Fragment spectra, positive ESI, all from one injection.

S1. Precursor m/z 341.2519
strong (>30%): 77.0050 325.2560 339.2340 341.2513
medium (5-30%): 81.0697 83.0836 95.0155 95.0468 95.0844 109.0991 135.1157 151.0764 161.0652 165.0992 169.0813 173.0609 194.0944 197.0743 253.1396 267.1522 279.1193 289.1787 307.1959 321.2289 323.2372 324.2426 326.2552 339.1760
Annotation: Low-mass fragments fit 135.1157 C10H15+, 81.0697 C6H9+. tR 4.5 min.

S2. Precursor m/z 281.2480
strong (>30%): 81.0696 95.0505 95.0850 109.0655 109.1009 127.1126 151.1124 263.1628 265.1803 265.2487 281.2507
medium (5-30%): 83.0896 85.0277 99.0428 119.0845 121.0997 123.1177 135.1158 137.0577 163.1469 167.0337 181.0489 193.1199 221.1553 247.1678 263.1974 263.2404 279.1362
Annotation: Composition C18H33O2+; not identified further. This scan alone may not settle the call. tR 4.5 min.

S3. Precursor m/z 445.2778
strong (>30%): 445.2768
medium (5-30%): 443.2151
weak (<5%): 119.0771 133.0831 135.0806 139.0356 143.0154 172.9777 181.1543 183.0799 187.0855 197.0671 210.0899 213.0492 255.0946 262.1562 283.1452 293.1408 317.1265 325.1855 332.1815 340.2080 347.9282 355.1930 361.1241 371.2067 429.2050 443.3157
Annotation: Low-mass fragments fit 135.0806 C9H11O+. tR 4.5 min.

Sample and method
Instrument: maXis
Study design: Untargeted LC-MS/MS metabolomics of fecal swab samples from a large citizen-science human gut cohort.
Run type: blank
Project: AmericanGut3K dataset
